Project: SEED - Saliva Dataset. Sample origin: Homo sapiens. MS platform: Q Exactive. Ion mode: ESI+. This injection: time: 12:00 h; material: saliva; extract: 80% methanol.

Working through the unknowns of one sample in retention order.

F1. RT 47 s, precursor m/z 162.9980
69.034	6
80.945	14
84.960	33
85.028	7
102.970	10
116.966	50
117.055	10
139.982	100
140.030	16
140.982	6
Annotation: Likely inorganic or metal-containing ion. A better scan would help confirm this.

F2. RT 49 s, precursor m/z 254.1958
59.050	14	C3H7O+
89.060	84	C4H9O2+
103.075	19	C5H11O2+
107.070	7	C4H11O3+
133.086	72	C6H13O3+
147.102	8
151.096	35	C6H15O4+
173.075	7
191.127	8	C9H19O4+ (C2H9NO lost)
209.138	100	C9H21O5+ (C2H7N lost)
Annotation: C11H28NO5+; most likely C11H24O5 as [M+NH4]+. No structure assigned. Likely class: Organooxygen compounds.
Possible structures for C11H24O5 [M+NH4]+ (probability): 2-[2-[2-(1-ethoxypropan-2-yloxy)ethoxy]ethoxy]ethanol, CCOCC(C)OCCOCCOCCO 0.15; CCOC(C)COCCOCCOCCO (in silico) 0.07; none of these 0.78

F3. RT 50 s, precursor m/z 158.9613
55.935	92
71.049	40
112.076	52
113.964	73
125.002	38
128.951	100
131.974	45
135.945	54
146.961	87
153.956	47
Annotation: Likely inorganic or metal-containing ion.

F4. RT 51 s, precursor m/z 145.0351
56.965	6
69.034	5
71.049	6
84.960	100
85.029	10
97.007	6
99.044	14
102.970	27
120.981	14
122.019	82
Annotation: Low-mass fragments fit 99.044 C5H7O2+, 85.029 C4H5O2+.

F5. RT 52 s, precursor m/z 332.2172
70.065	11	C4H8N+
86.096	100	C5H12N+
149.060	2
199.180	51	C11H23N2O+
200.184	2
227.176	10
Annotation: C15H30N3O5+; most likely C15H29N3O5 as [M+H]+. No structure assigned. Likely class: Polypeptides.
Possible structures for C15H29N3O5 [M+H]+ (probability): Ile-Ile-Ser, CCC(C)C(N)C(=O)NC(C(=O)NC(CO)C(=O)O)C(C)CC 0.09; Ile-Leu-Ser, CCC(C)C(N)C(=O)NC(CC(C)C)C(=O)NC(CO)C(=O)O 0.08; Leu-Ile-Ser, CCC(C)C(NC(=O)C(N)CC(C)C)C(=O)NC(CO)C(=O)O 0.07; Leu-Leu-Ser, CC(C)CC(N)C(=O)NC(CC(C)C)C(=O)NC(CO)C(=O)O 0.05; none of these 0.71

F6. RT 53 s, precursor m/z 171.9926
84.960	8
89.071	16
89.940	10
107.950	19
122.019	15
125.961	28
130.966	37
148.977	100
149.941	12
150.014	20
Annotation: Likely inorganic or metal-containing ion.

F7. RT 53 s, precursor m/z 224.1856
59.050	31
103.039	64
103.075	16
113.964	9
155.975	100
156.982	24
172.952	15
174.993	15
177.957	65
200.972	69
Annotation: Best ion formula, uncertain: C10H26NO4+. A better scan would help confirm this. Some main peaks are unassigned, so the spectrum may be mixed.

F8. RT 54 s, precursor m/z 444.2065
70.065	26	C4H8N+
84.044	3
86.096	100	C5H12N+
87.055	14	C3H7N2O+
127.087	9	C6H11N2O+
133.061	94	C4H9N2O3+
171.076	4
246.145	10	C10H20N3O4+
266.150	3
381.178	3
Annotation: C18H30N5O8+; most likely C18H29N5O8 as [M+H]+. No structure assigned.
Possible structures for C18H29N5O8 [M+H]+ (probability): CC(C)CC(NC(=O)C(CO)NC(=O)C1CCC(=O)N1)C(=O)NC(CC(N)=O)C(=O)O (in silico) 0.16; none of these 0.84

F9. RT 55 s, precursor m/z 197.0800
59.050	100	C3H7O+
72.081	6
85.028	18	C4H5O2+
103.075	48
126.955	6
131.974	6
151.076	11	C9H11O2+ (CH2O2 lost)
151.086	32
174.986	15
179.070	7	C10H11O3+ (H2O lost)
Annotation: Best ion formula, uncertain: C10H13O4+.

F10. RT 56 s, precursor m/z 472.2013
70.029	6	C3H4NO+
70.065	7	C4H8N+
84.045	6	C4H6NO+
86.096	100	C5H12N+
87.055	18	C3H7N2O+
133.061	88	C4H9N2O3+
181.060	6	C8H9N2O3+
246.145	9	C10H20N3O4+
294.145	4	C14H20N3O4+
391.161	4	C18H23N4O6+ (CH7NO3 lost)
Annotation: Best ion formula, uncertain: C19H30N5O9+.
Possible structures for C19H29N5O9 [M+H]+ (probability): CC(C)CC(NC(=O)C(CC(=O)O)NC(=O)C1CCC(=O)N1)C(=O)NC(CC(N)=O)C(=O)O (in silico) 0.15; none of these 0.85

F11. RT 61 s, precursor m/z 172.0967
85.029	22	C4H5O2+ (C4H9NO lost)
122.019	24
125.961	24
126.091	100	C7H12NO+ (CH2O2 lost)
130.966	41
148.977	89
149.940	23
150.014	43
154.086	98	C8H12NO2+ (H2O lost)
172.096	39	precursor
Annotation: C8H14NO3+; most likely C8H13NO3 as [M+H]+. No structure assigned.

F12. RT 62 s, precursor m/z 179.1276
59.050	100	C3H7O+
85.028	7	C4H5O2+ (C4H14O2 lost)
87.044	2
91.054	5	C7H7+ (CH12O4 lost)
103.075	13	C5H11O2+ (C3H8O2 lost)
119.049	7
127.039	3
132.959	2
155.975	16
Annotation: C8H19O4+; most likely C8H18O4 as [M+H]+. No structure assigned. Likely class: Organooxygen compounds. A better scan would help confirm this.

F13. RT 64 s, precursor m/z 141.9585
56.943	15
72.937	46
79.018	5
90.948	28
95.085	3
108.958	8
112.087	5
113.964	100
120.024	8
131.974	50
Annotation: Likely inorganic or metal-containing ion.

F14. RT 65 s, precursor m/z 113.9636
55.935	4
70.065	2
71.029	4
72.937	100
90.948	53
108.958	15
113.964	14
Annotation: Reads as iron adduct ion (FeC2H4NO+).

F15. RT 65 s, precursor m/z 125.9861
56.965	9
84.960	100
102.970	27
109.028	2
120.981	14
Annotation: Reads as calcium adduct ion (CaC3H4NO2+).

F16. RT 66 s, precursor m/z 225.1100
59.050	23	C3H7O+
89.060	14	C4H9O2+
103.076	34	C5H11O2+
133.086	7	C6H13O3+ (C4H5NaO lost)
155.975	7
156.977	6
161.107	6
201.973	7
209.138	18
225.110	100	precursor
Annotation: Best ion formula, uncertain: C10H18NaO4+. The call may need more than this one scan.

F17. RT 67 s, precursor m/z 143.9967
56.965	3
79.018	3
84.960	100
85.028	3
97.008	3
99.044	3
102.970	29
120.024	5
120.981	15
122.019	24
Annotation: Likely inorganic or metal-containing ion.

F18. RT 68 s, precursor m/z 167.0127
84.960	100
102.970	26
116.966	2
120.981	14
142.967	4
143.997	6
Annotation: Likely inorganic or metal-containing ion.

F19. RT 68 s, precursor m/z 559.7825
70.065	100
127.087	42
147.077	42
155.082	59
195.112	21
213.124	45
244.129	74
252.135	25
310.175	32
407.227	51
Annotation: Low-mass fragments fit 155.082 C7H11N2O2+, 147.077 C5H11N2O3+, 127.087 C6H11N2O+, 70.065 C4H8N+.

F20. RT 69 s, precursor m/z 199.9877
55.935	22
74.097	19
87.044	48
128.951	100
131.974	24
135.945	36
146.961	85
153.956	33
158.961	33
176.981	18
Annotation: Likely inorganic or metal-containing ion.

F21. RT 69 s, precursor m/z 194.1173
58.066	14	C3H8N+
89.060	4
107.049	2
135.044	56	C8H7O2+ (C3H9N lost)
138.066	4
142.978	2
149.060	4	C9H9O2+ (C2H7N lost)
170.973	4
176.972	4
194.118	100	precursor
Annotation: [M]+ of C11H16NO2; best candidate, uncertain: (4-carboxyphenyl)methyl-trimethylazanium, C[N+](C)(C)Cc1ccc(C(=O)O)cc1.
Possible structures for C11H16NO2 [M]+ (probability): (4-carboxyphenyl)methyl-trimethylazanium, C[N+](C)(C)Cc1ccc(C(=O)O)cc1 0.55; (3-carboxyphenyl)methyl-trimethylazanium, C[N+](C)(C)Cc1cccc(C(=O)O)c1 0.06; none of these 0.39

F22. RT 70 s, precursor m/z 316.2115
70.065	14	C4H8N+
85.065	5	C5H9O+
87.044	25	C4H7O2+
99.044	5	C5H7O2+
159.065	19	C7H11O4+
175.096	3
176.092	26	C7H14NO4+
216.123	100	C10H18NO4+
217.126	6
316.211	96	precursor
Annotation: [M+H]+ of C16H29NO5; best candidate, uncertain: COC(=O)CCC(=O)OCCN1C(C)(C)CC(O)CC1(C)C.
Possible structures for C16H29NO5 [M+H]+ (probability): COC(=O)CCC(=O)OCCN1C(C)(C)CC(O)CC1(C)C 0.63; C=C(CC(=O)OC)OOCCN1C(C)(C)CC(O)CC1(C)C 0.06; COC(=O)CCC(=O)OCCN1C(C)(C)CCC(O)C1(C)C 0.03; none of these 0.28

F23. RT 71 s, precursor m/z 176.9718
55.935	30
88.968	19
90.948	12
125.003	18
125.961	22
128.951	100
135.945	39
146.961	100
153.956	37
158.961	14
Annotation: Likely inorganic or metal-containing ion.

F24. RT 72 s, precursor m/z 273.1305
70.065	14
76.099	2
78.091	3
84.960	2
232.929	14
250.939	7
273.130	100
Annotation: Likely inorganic or metal-containing ion. A better scan would help confirm this.

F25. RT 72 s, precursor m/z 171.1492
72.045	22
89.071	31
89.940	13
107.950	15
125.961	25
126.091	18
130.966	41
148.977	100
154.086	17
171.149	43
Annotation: Best ion formula, uncertain: C9H19N2O+. Some main peaks are unassigned, so the spectrum may be mixed.

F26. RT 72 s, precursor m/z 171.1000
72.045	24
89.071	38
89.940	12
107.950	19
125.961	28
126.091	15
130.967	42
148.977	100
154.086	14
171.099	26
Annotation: Low-mass fragments fit 126.091 C7H12NO+.

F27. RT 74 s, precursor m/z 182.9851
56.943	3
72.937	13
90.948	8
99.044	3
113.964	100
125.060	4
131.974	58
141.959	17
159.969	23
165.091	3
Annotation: Likely inorganic or metal-containing ion.

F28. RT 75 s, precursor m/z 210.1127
70.065	7	C4H8N+
89.060	24
95.049	9	C6H7O+
96.044	34	C5H6NO+
105.033	7	C7H5O+
149.060	19	C9H9O2+ (C2H7NO lost)
165.055	10	C9H9O3+ (C2H7N lost)
186.964	11
192.065	8
210.112	100	precursor
Annotation: C11H16NO3+; most likely C11H15NO3 as [M+H]+. No structure assigned.

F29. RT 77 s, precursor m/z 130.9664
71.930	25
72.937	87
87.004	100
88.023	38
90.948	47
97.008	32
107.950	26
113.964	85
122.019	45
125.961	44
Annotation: Reads as iron adduct ion (FeC2H5NO2+).

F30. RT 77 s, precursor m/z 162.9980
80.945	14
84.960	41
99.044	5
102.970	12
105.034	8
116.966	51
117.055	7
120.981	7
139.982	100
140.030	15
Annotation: Likely inorganic or metal-containing ion. A better scan would help confirm this.
